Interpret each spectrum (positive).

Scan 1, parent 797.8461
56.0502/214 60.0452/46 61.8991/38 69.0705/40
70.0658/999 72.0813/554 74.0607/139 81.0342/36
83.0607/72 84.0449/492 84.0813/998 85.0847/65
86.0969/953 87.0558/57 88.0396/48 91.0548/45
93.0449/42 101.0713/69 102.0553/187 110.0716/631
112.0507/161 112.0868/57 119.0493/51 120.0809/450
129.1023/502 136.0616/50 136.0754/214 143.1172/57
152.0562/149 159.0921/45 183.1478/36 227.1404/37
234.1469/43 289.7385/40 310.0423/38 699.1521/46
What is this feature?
By mass alone: 110.0716 C5H8N3+, 86.0969 C5H12N+, 84.0813 C5H10N+. Commonly read as 110.0716 (histidine immonium), 86.0969 (leucine or isoleucine immonium), 84.0813 (lysine or pipecolate immonium), though other structures fit. Formula: undetermined. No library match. tR 6.2 min.

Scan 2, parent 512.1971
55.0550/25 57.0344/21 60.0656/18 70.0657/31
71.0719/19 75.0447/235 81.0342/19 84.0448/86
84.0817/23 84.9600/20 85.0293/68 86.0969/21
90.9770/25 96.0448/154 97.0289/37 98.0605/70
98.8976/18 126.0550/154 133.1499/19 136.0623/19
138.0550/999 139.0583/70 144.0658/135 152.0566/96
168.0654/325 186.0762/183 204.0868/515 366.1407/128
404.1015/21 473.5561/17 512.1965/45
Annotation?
Precursor loses C6H10O4 to 366.1407. Tentatively globo-H, CC(=O)NC1C(O)OC(CO)C(O)C1OC1OC(CO)C(O)C(O)C1OC1OC(C)C(O)C(O)C1O or a related isomer (C20H35NO15, [M+H-H2O]+). Class: Organooxygen compounds. Confidence 0.52. tR 6.1 min.
Structure candidates for C20H35NO15 [M+H-H2O]+, most likely first: globo-H, CC(=O)NC1C(O)OC(CO)C(O)C1OC1OC(CO)C(O)C(O)C1OC1OC(C)C(O)C(O)C1O 0.31; Glycan Le-X Trisaccharide, CC(=O)NC1C(O)OC(CO)C(OC2OC(CO)C(O)C(O)C2O)C1OC1OC(C)C(O)C(O)C1O 0.08; Glycan Le-A Trisaccharide, CC(=O)NC1C(O)OC(CO)C(OC2OC(C)C(O)C(O)C2O)C1OC1OC(CO)C(O)C(O)C1O 0.06; other 0.55

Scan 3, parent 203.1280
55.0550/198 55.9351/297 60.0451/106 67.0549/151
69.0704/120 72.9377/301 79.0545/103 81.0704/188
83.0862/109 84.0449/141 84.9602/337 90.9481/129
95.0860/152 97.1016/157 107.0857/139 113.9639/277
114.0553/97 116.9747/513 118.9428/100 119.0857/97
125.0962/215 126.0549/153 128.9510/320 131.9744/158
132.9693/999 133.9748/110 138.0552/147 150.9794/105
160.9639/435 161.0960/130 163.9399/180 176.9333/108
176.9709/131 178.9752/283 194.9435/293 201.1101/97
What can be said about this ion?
Best ion formula, uncertain: C10H19O4+. This spectrum alone may not be enough to confirm it. Much of the strong signal is not assigned to this ion. tR 7.5 min.

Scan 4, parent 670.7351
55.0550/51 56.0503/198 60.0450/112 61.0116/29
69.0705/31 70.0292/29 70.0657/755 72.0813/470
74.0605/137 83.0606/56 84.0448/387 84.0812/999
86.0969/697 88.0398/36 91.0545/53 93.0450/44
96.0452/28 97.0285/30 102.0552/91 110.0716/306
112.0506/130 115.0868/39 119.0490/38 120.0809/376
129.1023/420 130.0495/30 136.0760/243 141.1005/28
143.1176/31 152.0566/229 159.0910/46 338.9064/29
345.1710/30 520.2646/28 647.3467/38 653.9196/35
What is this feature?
By mass alone: 86.0969 C5H12N+, 84.0812 C5H10N+, 70.0657 C4H8N+. Commonly read as 86.0969 (leucine or isoleucine immonium), 84.0812 (lysine or pipecolate immonium), 70.0657 (proline immonium), though other structures fit. Formula: undetermined. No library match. tR 6.1 min.

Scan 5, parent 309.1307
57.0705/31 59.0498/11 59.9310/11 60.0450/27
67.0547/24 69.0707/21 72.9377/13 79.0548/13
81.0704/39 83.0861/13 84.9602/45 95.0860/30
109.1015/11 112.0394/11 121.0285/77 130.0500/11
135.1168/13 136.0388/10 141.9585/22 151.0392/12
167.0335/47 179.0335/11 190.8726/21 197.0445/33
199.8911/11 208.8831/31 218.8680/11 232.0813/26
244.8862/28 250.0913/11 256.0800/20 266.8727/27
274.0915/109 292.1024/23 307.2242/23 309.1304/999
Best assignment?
Best ion formula, uncertain: C14H22NaO6+. Another ion of the same compound would help confirm this. tR 7.1 min.

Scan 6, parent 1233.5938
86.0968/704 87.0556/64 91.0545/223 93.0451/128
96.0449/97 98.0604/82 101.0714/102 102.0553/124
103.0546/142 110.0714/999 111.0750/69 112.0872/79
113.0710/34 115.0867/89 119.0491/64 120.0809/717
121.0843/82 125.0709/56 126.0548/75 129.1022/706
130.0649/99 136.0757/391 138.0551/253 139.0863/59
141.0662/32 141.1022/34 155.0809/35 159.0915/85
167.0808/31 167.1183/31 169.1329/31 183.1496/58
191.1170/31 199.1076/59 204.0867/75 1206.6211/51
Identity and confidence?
By mass alone: 129.1022 C6H13N2O+, 120.0809 C8H10N+, 110.0714 C5H8N3+. Commonly read as 120.0809 (phenylalanine immonium), 110.0714 (histidine immonium), though other structures fit. Formula: undetermined. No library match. tR 6.2 min.

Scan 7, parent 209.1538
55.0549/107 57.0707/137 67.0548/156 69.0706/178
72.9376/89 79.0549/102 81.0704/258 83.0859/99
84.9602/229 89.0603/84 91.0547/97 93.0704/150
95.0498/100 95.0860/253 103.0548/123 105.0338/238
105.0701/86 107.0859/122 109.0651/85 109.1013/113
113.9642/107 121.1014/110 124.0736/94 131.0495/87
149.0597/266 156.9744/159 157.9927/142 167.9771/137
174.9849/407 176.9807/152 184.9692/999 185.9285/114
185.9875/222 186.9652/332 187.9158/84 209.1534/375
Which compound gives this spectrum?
Best ion formula, uncertain: C13H21O2+. Another ion of the same compound would help confirm this. Much of the strong signal is not assigned to this ion. tR 7.0 min.

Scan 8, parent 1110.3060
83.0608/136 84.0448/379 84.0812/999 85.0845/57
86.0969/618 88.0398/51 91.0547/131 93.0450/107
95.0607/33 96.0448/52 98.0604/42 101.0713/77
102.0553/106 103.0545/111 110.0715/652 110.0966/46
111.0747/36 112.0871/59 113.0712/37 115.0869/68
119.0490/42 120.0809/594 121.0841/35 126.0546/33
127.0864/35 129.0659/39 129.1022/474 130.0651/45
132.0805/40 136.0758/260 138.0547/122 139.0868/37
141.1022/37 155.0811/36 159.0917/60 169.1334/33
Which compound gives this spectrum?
By mass alone: 110.0715 C5H8N3+, 86.0969 C5H12N+, 84.0812 C5H10N+. Commonly read as 110.0715 (histidine immonium), 86.0969 (leucine or isoleucine immonium), 84.0812 (lysine or pipecolate immonium), though other structures fit. Formula: undetermined. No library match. tR 6.2 min.

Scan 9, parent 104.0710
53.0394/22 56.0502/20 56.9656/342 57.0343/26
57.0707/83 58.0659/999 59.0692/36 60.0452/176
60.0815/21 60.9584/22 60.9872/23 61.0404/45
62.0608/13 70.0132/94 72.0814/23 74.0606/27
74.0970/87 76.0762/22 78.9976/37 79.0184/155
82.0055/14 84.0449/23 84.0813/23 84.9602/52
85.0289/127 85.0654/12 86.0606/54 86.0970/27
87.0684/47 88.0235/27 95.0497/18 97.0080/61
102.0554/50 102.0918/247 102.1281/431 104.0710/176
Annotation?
Precursor loses CH2O2 to 58.0659. Fragment formulas: 86.0606 C4H8NO+, 60.0452 C2H6NO+, 58.0659 C3H8N+. Best ion formula, uncertain: C4H10NO2+. tR 7.4 min.

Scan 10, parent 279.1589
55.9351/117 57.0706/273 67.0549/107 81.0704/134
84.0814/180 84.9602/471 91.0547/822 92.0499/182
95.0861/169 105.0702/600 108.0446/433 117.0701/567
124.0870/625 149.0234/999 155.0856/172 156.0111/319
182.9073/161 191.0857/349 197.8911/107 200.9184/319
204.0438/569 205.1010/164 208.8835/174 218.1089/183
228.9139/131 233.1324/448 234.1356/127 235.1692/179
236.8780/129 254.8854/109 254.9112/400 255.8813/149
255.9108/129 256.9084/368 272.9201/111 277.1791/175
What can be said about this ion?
Precursor loses CO2 to 235.1692. By mass alone: 124.0870 C6H10N3+, 105.0702 C8H9+, 91.0547 C7H7+. Commonly read as 91.0547 (benzyl or tropylium), though other structures fit. Formula: undetermined. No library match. tR 7.1 min.

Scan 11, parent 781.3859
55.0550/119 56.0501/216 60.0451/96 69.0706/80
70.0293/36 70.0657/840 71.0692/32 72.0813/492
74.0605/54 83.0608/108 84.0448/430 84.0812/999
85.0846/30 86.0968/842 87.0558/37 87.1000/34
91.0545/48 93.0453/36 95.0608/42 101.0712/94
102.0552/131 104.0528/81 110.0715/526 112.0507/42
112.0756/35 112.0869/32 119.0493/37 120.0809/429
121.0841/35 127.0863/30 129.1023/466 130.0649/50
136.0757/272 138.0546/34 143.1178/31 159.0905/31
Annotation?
By mass alone: 86.0968 C5H12N+, 84.0812 C5H10N+, 70.0657 C4H8N+. Commonly read as 86.0968 (leucine or isoleucine immonium), 84.0812 (lysine or pipecolate immonium), 70.0657 (proline immonium), though other structures fit. Formula: undetermined. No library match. tR 6.2 min.

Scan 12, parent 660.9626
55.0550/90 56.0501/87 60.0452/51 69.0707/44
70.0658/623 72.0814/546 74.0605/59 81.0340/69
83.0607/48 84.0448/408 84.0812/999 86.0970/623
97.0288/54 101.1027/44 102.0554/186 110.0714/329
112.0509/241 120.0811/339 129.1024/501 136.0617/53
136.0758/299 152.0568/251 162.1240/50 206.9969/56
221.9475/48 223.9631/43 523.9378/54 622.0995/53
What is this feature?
By mass alone: 86.0970 C5H12N+, 84.0812 C5H10N+, 72.0814 C4H10N+. Commonly read as 86.0970 (leucine or isoleucine immonium), 84.0812 (lysine or pipecolate immonium), though other structures fit. Formula: undetermined. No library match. tR 6.2 min.

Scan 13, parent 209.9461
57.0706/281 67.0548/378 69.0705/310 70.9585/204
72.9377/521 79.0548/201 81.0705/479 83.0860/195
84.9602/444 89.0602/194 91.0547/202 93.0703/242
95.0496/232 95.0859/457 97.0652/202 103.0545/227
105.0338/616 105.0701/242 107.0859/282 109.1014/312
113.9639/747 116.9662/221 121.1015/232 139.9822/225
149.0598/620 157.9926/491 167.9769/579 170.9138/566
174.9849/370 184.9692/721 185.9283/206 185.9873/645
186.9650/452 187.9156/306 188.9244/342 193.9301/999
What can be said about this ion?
Likely inorganic or metal-containing ion. Confidence 0.80. tR 6.8 min.

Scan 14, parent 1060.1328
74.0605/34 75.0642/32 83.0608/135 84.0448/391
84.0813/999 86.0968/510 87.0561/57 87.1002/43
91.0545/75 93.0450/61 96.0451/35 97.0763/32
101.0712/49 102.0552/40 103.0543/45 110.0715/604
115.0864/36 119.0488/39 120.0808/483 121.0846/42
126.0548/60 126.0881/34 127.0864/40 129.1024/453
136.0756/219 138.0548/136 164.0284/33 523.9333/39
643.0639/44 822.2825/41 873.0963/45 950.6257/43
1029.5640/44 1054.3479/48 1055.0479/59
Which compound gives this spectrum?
By mass alone: 110.0715 C5H8N3+, 86.0968 C5H12N+, 84.0813 C5H10N+. Commonly read as 110.0715 (histidine immonium), 86.0968 (leucine or isoleucine immonium), 84.0813 (lysine or pipecolate immonium), though other structures fit. Formula: undetermined. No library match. tR 6.3 min.

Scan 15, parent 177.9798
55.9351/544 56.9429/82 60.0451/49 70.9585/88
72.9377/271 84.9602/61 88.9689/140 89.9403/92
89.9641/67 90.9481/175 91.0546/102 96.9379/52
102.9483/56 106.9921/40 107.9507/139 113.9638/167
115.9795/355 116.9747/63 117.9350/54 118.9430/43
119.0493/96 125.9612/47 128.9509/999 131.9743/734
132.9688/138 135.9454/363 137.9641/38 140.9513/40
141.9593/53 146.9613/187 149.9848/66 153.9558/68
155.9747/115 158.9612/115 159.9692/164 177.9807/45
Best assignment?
Likely inorganic or metal-containing ion. Confidence 0.80. tR 6.6 min.

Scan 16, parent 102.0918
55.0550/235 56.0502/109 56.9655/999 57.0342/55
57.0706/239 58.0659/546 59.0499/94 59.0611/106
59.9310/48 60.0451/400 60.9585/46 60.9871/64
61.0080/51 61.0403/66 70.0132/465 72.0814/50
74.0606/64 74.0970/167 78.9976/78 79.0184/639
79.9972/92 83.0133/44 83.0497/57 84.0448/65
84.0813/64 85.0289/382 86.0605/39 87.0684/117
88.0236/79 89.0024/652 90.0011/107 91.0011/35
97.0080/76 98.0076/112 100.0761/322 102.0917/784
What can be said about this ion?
Precursor loses CO to 74.0970, C3H6 to 60.0451, CH3NO to 57.0706, C2H6O to 56.0502. Main product ions: 74.0970 C4H12N+, 60.0451 C2H6NO+, 58.0659 C3H8N+, 57.0706 C4H9+, 56.0502 C3H6N+, 55.0550 C4H7+. Best ion formula, uncertain: C5H12NO+. tR 6.7 min.

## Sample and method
Source: Mus musculus
Acquired on: Q Exactive
Run details: run type: standard; method: C8 column, positive mode, Q Exactive
Data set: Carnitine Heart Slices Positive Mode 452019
